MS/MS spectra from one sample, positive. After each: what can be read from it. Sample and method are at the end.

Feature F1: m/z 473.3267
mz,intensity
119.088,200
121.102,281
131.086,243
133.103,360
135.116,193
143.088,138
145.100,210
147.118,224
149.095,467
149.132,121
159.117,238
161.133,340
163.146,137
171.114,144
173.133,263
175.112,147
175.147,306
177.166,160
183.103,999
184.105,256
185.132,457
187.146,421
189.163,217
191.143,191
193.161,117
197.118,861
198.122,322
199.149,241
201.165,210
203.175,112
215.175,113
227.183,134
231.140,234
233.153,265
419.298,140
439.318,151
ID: Composition C29H45O5+; not identified further. A better scan would help confirm this. Eluted at 5.5 min.

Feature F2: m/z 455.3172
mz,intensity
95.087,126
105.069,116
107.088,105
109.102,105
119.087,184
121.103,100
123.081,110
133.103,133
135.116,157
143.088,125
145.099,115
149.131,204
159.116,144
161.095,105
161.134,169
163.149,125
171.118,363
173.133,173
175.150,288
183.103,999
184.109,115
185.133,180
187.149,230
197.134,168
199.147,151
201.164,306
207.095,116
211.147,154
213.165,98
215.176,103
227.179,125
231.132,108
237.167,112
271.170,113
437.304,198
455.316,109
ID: Composition C29H43O4+; not identified further. A better scan would help confirm this. Eluted at 5.7 min.

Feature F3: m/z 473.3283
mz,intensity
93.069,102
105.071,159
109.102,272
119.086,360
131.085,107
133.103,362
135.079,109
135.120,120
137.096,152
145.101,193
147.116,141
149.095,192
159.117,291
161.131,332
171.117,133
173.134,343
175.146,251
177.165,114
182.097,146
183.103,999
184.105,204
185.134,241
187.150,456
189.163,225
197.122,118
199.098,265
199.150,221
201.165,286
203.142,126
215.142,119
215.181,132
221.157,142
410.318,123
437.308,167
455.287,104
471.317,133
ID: Precursor loses 2 H2O to 437.308. Fragments with one fitting formula: 171.117 C13H15+, 159.117 C12H15+, 145.101 C11H13+, 137.096 C9H13O+, 119.086 C9H11+. Formula: undetermined. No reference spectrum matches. Eluted at 5.3 min.

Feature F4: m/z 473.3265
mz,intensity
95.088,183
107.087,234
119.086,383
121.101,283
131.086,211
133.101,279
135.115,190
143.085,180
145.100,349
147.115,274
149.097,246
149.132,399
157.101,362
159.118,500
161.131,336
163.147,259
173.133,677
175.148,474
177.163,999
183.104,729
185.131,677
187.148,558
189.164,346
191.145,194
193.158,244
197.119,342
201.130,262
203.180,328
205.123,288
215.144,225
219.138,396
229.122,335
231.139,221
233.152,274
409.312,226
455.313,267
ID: Likely formula C29H44O5 ([M+H]+, ion C29H45O5+). Eluted at 5.6 min.
Assigned peaks: 119.086 C9H11+; 121.101 C9H13+; 131.086 C10H11+; 133.101 C10H13+; 143.085 C11H11+; 145.100 C11H13+; 149.097 C10H13O+; 149.132 C11H17+; 157.101 C12H13+; 159.118 C12H15+; 173.133 C13H17+; 175.148 C13H19+; 177.163 C13H21+; 187.148 C14H19+; 189.164 C14H21+; 193.158 C13H21O+; 203.180 C15H23+; 205.123 C13H17O2+; 215.144 C15H19O+; 219.138 C14H19O2+; 229.122 C15H17O2+; 409.312 C28H41O2+ loss of CH2O2 + H2O

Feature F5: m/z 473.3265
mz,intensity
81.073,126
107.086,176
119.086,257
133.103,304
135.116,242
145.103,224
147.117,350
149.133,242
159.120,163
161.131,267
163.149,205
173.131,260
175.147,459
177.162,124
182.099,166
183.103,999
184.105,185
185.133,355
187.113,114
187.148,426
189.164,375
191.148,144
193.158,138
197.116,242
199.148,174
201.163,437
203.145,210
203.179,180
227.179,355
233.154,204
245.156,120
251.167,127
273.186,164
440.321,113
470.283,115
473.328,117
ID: Best ion formula, uncertain: C29H45O5+. Eluted at 5.4 min.
Assigned peaks: 107.086 C8H11+; 119.086 C9H11+; 135.116 C10H15+; 147.117 C11H15+; 149.133 C11H17+; 163.149 C12H19+; 175.147 C13H19+; 185.133 C14H17+; 187.113 C13H15O+; 187.148 C14H19+; 189.164 C14H21+; 193.158 C13H21O+; 197.116 C11H17O3+; 199.148 C15H19+; 201.163 C15H21+; 203.179 C15H23+; 227.179 C17H23+; 233.154 C15H21O2+; 273.186 C18H25O2+; 473.328 C29H45O5+ precursor

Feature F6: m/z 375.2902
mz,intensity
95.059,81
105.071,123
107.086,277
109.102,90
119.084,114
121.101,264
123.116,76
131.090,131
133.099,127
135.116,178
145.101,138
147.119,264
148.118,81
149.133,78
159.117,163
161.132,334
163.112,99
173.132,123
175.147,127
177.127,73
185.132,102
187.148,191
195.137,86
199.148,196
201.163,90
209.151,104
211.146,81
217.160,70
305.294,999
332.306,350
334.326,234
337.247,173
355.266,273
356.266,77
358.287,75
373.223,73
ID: Best ion formula, uncertain: C24H39O3+. Much of the strong signal is not assigned to this ion. Eluted at 5.5 min.

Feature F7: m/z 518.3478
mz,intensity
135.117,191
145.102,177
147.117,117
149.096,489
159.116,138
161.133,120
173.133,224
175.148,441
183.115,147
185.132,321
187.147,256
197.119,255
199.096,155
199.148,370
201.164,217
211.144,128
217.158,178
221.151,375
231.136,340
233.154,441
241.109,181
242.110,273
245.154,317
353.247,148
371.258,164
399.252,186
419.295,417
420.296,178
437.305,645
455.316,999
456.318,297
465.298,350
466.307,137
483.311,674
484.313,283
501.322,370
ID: Likely formula C30H44O6 ([M+NH4]+, ion C30H48NO6+). A better scan would help confirm this. Eluted at 5.6 min.
Assigned peaks: 135.117 C10H15+; 147.117 C11H15+; 149.096 C10H13O+; 159.116 C12H15+; 161.133 C12H17+; 173.133 C13H17+; 175.148 C13H19+; 185.132 C14H17+; 187.147 C14H19+; 199.096 C10H15O4+; 199.148 C15H19+; 201.164 C15H21+; 233.154 C15H21O2+; 241.109 C15H15NO2+•; 242.110 C19H14+•; 245.154 C16H21O2+; 353.247 C24H33O2+; 371.258 C24H35O3+; 399.252 C25H35O4+; 419.295 C29H39O2+ loss of CH9NO4; 437.305 C29H41O3+ loss of CH7NO3; 455.316 C29H43O4+ loss of CH5NO2; 466.307 C30H42O4+•; 483.311 C30H43O5+ loss of H2O + NH3; 501.322 C30H45O6+ loss of NH3

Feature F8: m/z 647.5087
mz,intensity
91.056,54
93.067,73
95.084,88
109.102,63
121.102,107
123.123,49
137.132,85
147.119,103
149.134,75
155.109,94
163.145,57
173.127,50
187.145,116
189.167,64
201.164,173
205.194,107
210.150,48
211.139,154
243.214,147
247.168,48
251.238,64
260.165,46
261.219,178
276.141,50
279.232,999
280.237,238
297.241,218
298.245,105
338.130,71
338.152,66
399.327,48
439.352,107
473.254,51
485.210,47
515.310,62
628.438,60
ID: Best ion formula, uncertain: C36H71O9+. Eluted at 6.1 min.

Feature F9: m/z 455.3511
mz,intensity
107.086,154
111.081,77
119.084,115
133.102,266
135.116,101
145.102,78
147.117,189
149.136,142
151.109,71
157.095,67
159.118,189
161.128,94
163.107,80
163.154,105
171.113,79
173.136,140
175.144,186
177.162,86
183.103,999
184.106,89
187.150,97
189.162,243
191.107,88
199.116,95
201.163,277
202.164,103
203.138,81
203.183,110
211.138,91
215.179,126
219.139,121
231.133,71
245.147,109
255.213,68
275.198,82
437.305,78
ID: Likely formula C30H46O3 ([M+H]+, ion C30H47O3+). Eluted at 5.9 min.

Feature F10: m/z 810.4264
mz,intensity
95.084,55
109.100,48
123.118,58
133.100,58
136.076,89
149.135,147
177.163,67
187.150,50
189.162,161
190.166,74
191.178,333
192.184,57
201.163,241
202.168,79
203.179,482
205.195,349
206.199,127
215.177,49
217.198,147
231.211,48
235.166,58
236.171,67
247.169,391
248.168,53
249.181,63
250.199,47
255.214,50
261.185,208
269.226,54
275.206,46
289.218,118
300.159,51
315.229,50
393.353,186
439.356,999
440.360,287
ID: Best ion formula, uncertain: C41H64NO15+. Eluted at 6.2 min.
Possible structures for C41H60O15 [M+NH4]+ (probability): Betavulgaroside II, CC1(C)CCC2(C(=O)O)CCC3(C)C(=CCC4C5(C)CCC(OC6OC(C(=O)O)C7OC(O)(C(=O)O)C(OCC(=O)O)OC7C6O)C(C)(C)C5CCC43C)C2C1, p=19%; CC1(C)CCC2(C(=O)OC3OC(C(=O)O)C(O)C(O)C3O)CCC3(C)C(=CCC4C5(C)CCC(OC6OC(C(=O)O)C(=O)OC6O)C(C)(C)C5CCC43C)C2C1 (in silico), p=3%; none of these, p=78%
Assigned peaks: 177.163 C13H21+; 201.163 C15H21+; 203.179 C15H23+; 205.195 C15H25+; 231.211 C17H27+; 247.169 C16H23O2+; 261.185 C17H25O2+; 269.226 C20H29+; 300.159 C18H22NO3+; 393.353 C29H45+; 439.356 C30H47O2+

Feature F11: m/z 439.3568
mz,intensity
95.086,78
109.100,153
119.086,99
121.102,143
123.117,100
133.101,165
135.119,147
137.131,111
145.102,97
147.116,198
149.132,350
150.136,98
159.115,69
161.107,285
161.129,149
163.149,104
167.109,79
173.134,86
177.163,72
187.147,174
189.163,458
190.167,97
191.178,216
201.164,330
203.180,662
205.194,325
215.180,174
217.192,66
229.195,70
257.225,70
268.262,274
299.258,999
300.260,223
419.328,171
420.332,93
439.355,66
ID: Composition C30H47O2+; not identified further. Class: Prenol lipids. Eluted at 6.1 min.
Assigned peaks: 95.086 C7H11+; 109.100 C8H13+; 119.086 C9H11+; 121.102 C9H13+; 123.117 C9H15+; 133.101 C10H13+; 145.102 C11H13+; 147.116 C11H15+; 149.132 C11H17+; 163.149 C12H19+; 187.147 C14H19+; 189.163 C14H21+; 201.164 C15H21+; 203.180 C15H23+; 205.194 C15H25+; 215.180 C16H23+; 229.195 C17H25+; 439.355 C30H47O2+ precursor

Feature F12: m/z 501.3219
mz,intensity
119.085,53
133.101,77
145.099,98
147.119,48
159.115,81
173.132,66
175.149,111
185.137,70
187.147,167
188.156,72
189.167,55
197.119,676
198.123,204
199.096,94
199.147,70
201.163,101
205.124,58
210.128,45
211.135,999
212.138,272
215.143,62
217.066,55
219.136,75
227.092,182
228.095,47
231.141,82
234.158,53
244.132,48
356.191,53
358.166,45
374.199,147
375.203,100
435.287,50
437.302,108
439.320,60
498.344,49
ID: Best ion formula, uncertain: C30H45O6+. A better scan would help confirm this. Eluted at 5.5 min.

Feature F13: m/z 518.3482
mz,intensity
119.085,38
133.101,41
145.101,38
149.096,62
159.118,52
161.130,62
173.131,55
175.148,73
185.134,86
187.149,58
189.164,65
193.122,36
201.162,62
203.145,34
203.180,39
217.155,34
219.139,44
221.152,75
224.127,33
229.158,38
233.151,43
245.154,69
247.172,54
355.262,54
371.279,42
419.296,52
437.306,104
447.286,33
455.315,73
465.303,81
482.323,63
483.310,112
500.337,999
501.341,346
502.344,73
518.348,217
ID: Best ion formula, uncertain: C30H48NO6+. Eluted at 5.7 min.
Assigned peaks: 133.101 C10H13+; 149.096 C10H13O+; 159.118 C12H15+; 175.148 C13H19+; 187.149 C14H19+; 189.164 C14H21+; 219.139 C14H19O2+; 245.154 C16H21O2+; 355.262 C24H35O2+; 371.279 C21H39O5+; 437.306 C29H41O3+ loss of CH7NO3; 455.315 C29H43O4+ loss of CH5NO2; 483.310 C30H43O5+ loss of H2O + NH3; 500.337 C30H46NO5+ loss of H2O; 518.348 C30H48NO6+ precursor

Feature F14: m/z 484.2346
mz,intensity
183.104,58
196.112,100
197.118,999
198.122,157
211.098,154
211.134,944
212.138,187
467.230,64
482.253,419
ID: Likely formula C28H29N5O3 ([M+H]+, ion C28H30N5O3+). A better scan would help confirm this. Eluted at 5.8 min.
Assigned peaks: 196.112 C14H14N+; 197.118 C11H17O3+; 211.098 C12H11N4+; 211.134 C12H19O3+

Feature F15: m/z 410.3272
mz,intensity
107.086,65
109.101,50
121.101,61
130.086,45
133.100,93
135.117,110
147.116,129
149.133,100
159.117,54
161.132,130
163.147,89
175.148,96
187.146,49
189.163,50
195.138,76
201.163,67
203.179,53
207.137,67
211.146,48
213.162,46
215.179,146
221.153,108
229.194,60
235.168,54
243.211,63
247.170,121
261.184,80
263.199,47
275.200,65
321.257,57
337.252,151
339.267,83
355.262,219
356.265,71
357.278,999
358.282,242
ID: Likely ChenoDeoxyCholic acid, CC(CCC(=O)O)C1CCC2C3C(O)CC4CC(O)CCC4(C)C3CCC12C or a close isomer (C24H40O4, [M+NH4]+). Class: Steroids and steroid derivatives. Eluted at 6.0 min.
Possible structures for C24H40O4 [M+NH4]+ (probability): Deoxycholic acid, CC(CCC(=O)O)C1CCC2C3CCC4CC(O)CCC4(C)C3CC(O)C12C, p=30%; ChenoDeoxyCholic acid, CC(CCC(=O)O)C1CCC2C3C(O)CC4CC(O)CCC4(C)C3CCC12C, p=9%; Hyodeoxycholic acid, CC(CCC(=O)O)C1CCC2C3CC(O)C4CC(O)CCC4(C)C3CCC12C, p=9%; CC(CCC(=O)O)C1CCC2C3CCC4CC(O)CCC4(C)C3C(O)CC12C, p=5%; none of these, p=47%
Assigned peaks: 107.086 C8H11+; 109.101 C8H13+; 121.101 C9H13+; 133.100 C10H13+; 135.117 C10H15+; 147.116 C11H15+; 149.133 C11H17+; 159.117 C12H15+; 161.132 C12H17+; 163.147 C12H19+; 175.148 C13H19+; 195.138 C12H19O2+; 201.163 C15H21+; 203.179 C15H23+; 207.137 C13H19O2+; 215.179 C16H23+; 221.153 C14H21O2+; 235.168 C15H23O2+; 321.257 C24H33+ loss of H11NO4; 339.267 C24H35O+ loss of H9NO3; 357.278 C24H37O2+ loss of 2 H2O + NH3

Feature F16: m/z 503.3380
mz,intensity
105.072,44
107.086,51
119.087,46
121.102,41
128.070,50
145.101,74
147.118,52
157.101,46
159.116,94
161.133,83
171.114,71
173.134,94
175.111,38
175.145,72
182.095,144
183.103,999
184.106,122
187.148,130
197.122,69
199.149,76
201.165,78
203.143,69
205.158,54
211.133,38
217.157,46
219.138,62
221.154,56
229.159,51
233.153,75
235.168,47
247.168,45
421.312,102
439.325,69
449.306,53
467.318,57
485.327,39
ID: Best ion formula, uncertain: C30H47O6+. Eluted at 5.4 min.

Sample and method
Sample origin: Mus musculus
Mass spectrometer: impact
Material: caecum tissue
Extract: methanol-water (1:1)
Method: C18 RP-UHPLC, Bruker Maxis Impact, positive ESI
Health: healthy
Dataset: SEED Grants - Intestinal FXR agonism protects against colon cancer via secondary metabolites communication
